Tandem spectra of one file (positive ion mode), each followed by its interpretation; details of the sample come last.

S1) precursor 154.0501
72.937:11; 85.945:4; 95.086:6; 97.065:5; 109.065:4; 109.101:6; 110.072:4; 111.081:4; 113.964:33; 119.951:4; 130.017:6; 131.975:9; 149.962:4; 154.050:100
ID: Best ion formula, uncertain: C7H8NO3+. This scan alone may not settle the call. Retention time: 76 s.

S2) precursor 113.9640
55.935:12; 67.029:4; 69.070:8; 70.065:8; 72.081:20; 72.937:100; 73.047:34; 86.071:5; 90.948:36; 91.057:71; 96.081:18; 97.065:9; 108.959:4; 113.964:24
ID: Likely iron adduct ion: FeC2H4NO+. Retention time: 63 s.

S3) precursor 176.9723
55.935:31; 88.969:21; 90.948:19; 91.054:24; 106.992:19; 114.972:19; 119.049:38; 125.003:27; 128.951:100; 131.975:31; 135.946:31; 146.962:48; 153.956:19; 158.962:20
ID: Reads as inorganic or metal-containing ion. Retention time: 64 s.

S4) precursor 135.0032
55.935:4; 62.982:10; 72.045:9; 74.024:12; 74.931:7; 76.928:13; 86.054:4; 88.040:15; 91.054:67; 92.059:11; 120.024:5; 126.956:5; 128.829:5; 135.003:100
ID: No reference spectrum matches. No confident formula. Retention time: 49 s.

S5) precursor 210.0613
80.948:16; 111.045:8; 114.066:23; 123.081:9; 129.018:100 [C5H5O4+]; 130.022:9; 139.003:25; 147.029:54 [C5H7O5+]; 151.039:19; 151.087:12; 151.112:8; 157.013:44 [C6H5O5+]; 175.024:9 [C6H7O6+]; 193.930:8
ID: [M+NH4]+ of C6H8O7, probably Citric acid, O=C(O)CC(O)(CC(=O)O)C(=O)O. Likely class: Carboxylic acids and derivatives. Retention time: 64 s.
Structure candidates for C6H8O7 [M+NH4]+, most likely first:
  Citric acid, O=C(O)CC(O)(CC(=O)O)C(=O)O: 0.88
  not listed: 0.12

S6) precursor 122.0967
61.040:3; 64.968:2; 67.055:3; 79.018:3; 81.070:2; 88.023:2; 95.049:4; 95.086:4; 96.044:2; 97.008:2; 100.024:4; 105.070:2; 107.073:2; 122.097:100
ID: Best ion formula, uncertain: C8H12N+. This scan alone may not settle the call. Retention time: 74 s.

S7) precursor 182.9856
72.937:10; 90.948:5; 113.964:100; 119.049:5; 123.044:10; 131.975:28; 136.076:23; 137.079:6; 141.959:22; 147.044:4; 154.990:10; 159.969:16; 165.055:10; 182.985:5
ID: Likely iron adduct ion: FeC5H7N2O2+. Retention time: 63 s.

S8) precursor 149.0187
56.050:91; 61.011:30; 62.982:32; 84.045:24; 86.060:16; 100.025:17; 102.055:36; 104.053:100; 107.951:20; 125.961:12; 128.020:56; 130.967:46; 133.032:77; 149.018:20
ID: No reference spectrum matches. No confident formula. Retention time: 60 s.

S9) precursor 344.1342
123.044:11 [C7H7O2+]; 127.039:15 [C6H7O3+]; 136.076:31 [C8H10NO+]; 144.066:10 [C6H10NO3+]; 147.045:10 [C9H7O2+]; 148.076:29 [C9H10NO+]; 165.055:35 [C9H9O3+]; 182.082:35 [C9H12NO3+]; 194.082:12 [C10H12NO3+]; 280.118:47 [C14H18NO5+]; 308.113:59 [C15H18NO6+]; 309.116:12; 326.123:100 [C15H20NO7+]; 327.127:25
ID: Likely N-Fructosyl tyrosine, O=C(O)C(Cc1ccc(O)cc1)NCC1(O)OC(CO)C(O)C1O or a close isomer (C15H21NO8, [M+H]+). Likely class: Carboxylic acids and derivatives. Retention time: 55 s.
Structure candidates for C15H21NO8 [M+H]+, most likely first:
  N-(1-deoxy-fructopyranos-1-yl)-tyrosine betaine, O=C(O)C(Cc1ccc(O)cc1)NCC1(O)OCC(O)C(O)C1O: 0.18
  N-Fructosyl tyrosine, O=C(O)C(Cc1ccc(O)cc1)NCC1(O)OC(CO)C(O)C1O: 0.17
  O=C(O)C(Cc1ccc(O)cc1)NCC(=O)C(O)C(O)C(O)CO: 0.03
  not listed: 0.62

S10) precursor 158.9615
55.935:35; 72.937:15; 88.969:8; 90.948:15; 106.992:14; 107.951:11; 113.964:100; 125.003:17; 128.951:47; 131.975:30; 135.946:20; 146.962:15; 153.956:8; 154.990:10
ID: Reads as inorganic or metal-containing ion. Retention time: 64 s.

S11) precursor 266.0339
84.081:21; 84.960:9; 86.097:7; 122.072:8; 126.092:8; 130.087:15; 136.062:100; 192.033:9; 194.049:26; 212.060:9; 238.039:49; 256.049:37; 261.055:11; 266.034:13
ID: Likely calcium adduct ion: CaC11H11N2O2Na+. Retention time: 57 s.

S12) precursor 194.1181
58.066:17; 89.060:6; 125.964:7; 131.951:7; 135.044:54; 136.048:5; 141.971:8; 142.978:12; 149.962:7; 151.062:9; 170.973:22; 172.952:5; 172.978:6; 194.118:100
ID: Composition C11H16NO2+; not identified further. This scan alone may not settle the call. Retention time: 67 s.

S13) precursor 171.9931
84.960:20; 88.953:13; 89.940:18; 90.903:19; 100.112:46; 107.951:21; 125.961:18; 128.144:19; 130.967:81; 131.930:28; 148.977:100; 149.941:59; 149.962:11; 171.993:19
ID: Reads as inorganic or metal-containing ion. Retention time: 65 s.

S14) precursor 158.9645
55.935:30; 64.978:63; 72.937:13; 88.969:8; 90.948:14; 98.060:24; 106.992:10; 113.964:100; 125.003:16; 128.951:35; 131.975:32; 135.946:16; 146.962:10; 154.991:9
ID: Reads as inorganic or metal-containing ion. Retention time: 53 s.

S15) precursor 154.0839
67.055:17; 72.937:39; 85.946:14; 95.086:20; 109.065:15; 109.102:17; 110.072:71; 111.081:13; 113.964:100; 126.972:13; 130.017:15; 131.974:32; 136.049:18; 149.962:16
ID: Best ion formula, uncertain: C8H12NO2+. Retention time: 59 s.

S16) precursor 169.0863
81.070:49 [C6H9+]; 84.960:6; 88.953:11; 96.068:12; 109.065:100 [C7H9O+]; 110.068:10; 111.044:15 [C6H7O2+]; 123.081:30 [C8H11O+]; 124.088:16; 126.103:7; 128.020:25; 141.041:6; 146.030:16; 151.048:12
ID: Likely formula C9H12O3 ([M+H]+, ion C9H13O3+). Retention time: 56 s.
Structure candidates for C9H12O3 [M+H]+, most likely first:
  3,5-dimethyl-5-(2-oxopropyl)furan-2-one, CC(=O)CC1(C)C=C(C)C(=O)O1: 0.13
  3-methyl-2-(3-oxobutyl)-2H-furan-5-one, CC(=O)CCC1OC(=O)C=C1C: 0.08
  CC(=O)CCC1=C(C)COC1=O (in silico): 0.07
  CC(=O)CC1OC(=O)C(C)=C1C (in silico): 0.03
  not listed: 0.69

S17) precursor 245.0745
84.081:8 [C5H10N+]; 86.060:6 [C4H8NO+]; 86.097:24 [C5H12N+]; 91.891:6; 112.050:7; 131.058:6; 132.066:28 [C5H10NO3+]; 135.946:6; 161.962:7; 169.087:9; 176.972:8; 200.129:14; 228.123:9; 245.075:100 [C7H14N2NaO6+ (precursor)]
ID: Best ion formula, uncertain: C7H14N2NaO6+. Another ion of the same compound would help confirm this. Retention time: 61 s.

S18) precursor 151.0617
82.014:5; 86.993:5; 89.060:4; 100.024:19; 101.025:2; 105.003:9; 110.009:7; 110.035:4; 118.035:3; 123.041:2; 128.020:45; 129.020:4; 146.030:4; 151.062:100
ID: Best ion formula, uncertain: C5H12NO2S+. What was isolated is the M+1 isotope of that ion. Retention time: 66 s.

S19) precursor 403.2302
60.056:10; 70.065:12 [C4H8N+]; 86.097:26 [C5H12N+]; 116.071:8 [C5H10NO2+]; 132.102:10 [C6H14NO2+]; 156.113:12 [C7H14N3O+]; 158.093:17 [C6H12N3O2+]; 175.119:66 [C6H15N4O2+]; 201.124:38 [C9H17N2O3+]; 230.070:11; 271.176:10 [C12H23N4O3+]; 288.203:100 [C12H26N5O3+]; 289.207:12; 403.230:70 [C16H31N6O6+ (precursor)]
ID: [M+H]+ of C16H30N6O6; a weak lead is Asp-Ile-Arg, CCC(C)C(NC(=O)C(N)CC(=O)O)C(=O)NC(CCCN=C(N)N)C(=O)O or something close to it. Likely class: Polypeptides. Retention time: 58 s.
Structure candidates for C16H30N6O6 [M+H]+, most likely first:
  aspartylleucylarginine, CC(C)CC(NC(=O)C(N)CC(=O)O)C(=O)NC(CCCN=C(N)N)C(=O)O: 0.18
  Asp-Ile-Arg, CCC(C)C(NC(=O)C(N)CC(=O)O)C(=O)NC(CCCN=C(N)N)C(=O)O: 0.08
  not listed: 0.74

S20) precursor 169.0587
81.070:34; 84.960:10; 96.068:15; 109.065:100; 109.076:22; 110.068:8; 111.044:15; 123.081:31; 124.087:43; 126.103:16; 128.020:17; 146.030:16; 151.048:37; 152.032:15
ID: Best ion formula, uncertain: C5H10N2NaO3+. Some main peaks are unassigned, so the spectrum may be mixed. Retention time: 49 s.

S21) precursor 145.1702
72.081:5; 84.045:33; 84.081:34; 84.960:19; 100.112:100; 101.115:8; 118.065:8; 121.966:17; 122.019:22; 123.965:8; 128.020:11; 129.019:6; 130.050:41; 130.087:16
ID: Likely formula C8H20N2 ([M+H]+, ion C8H21N2+). Some main peaks are unassigned, so the spectrum may be mixed. Retention time: 62 s.

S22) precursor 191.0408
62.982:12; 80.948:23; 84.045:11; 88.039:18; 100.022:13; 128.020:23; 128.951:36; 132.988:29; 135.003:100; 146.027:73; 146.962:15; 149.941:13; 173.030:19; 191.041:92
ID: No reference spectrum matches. No confident formula. Neutral losses: H2O to 173.030. Retention time: 47 s.

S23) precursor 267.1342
60.045:3 [C2H6NO+]; 84.081:36 [C5H10N+]; 85.065:3 [C5H9O+]; 86.097:5 [C5H12N+]; 96.044:14 [C5H6NO+]; 102.092:3 [C5H12NO+]; 126.092:10 [C7H12NO+]; 130.087:21 [C6H12NO2+]; 136.062:70; 172.097:6 [C8H14NO3+]; 267.134:100 [C13H19N2O4+ (precursor)]
ID: Composition C13H19N2O4+; not identified further. Likely class: Carboxylic acids and derivatives. This scan alone may not settle the call. Retention time: 58 s.
Structure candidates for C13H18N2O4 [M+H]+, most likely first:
  CC(=O)NC(CCCCn1ccc(=O)cc1)C(=O)O (in silico): 0.10
  CC(=O)NC(CCCC[n+]1cccc(O)c1)C(=O)[O-] (in silico): 0.03
  not listed: 0.87

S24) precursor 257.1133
80.948:6; 82.065:4 [C5H8N+]; 99.037:5; 104.107:6 [C5H14NO+]; 108.045:21 [C6H6NO+]; 125.071:28 [C6H9N2O+]; 149.024:12 [C8H5O3+]; 154.969:22; 155.806:4; 156.195:5; 201.132:5; 240.087:26 [C11H14NO5+]; 249.013:5; 257.113:100 [C11H17N2O5+ (precursor)]
ID: Tentatively 1-(beta-Ribofuranosyl)-1,4-dihydronicotinamide, NC(=O)C1=CN(C2OC(CO)C(O)C2O)C=CC1 (C11H16N2O5, [M+H]+). Retention time: 67 s.
Structure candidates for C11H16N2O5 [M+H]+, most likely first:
  1-(beta-Ribofuranosyl)-1,4-dihydronicotinamide, NC(=O)C1=CN(C2OC(CO)C(O)C2O)C=CC1: 0.53
  NC(=O)C1=CN(C2(O)COC(CO)C2O)C=CC1: 0.03
  not listed: 0.44

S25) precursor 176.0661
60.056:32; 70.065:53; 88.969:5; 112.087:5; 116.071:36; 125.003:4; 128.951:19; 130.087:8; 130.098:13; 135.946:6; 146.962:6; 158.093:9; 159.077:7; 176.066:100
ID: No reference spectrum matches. No confident formula. Retention time: 58 s.

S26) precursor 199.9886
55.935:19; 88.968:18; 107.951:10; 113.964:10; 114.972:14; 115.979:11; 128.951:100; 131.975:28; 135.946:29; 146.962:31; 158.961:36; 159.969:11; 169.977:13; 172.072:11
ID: Reads as inorganic or metal-containing ion. Retention time: 61 s.

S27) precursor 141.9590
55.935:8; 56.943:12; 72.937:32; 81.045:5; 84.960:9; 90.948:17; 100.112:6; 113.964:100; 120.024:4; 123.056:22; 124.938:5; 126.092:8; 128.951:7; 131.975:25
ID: Likely iron adduct ion: FeC3H4NO2+. Retention time: 51 s.

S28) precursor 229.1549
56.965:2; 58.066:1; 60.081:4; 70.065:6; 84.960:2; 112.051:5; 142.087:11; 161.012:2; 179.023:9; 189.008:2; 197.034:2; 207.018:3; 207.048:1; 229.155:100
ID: Best ion formula, uncertain: C11H21N2O3+. Retention time: 63 s.

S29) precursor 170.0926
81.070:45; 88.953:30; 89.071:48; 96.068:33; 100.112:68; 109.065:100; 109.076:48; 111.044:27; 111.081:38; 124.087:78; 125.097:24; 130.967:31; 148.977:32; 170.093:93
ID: Likely formula C7H11N3O2 ([M+H]+, ion C7H12N3O2+). Retention time: 49 s.

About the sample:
Organism or sample type: Rattus norvegicus
Mass spectrometer: Q Exactive
This injection: time: baseline; sex: male
Project: Nicotine Feeding Response Metabolomics
MassIVE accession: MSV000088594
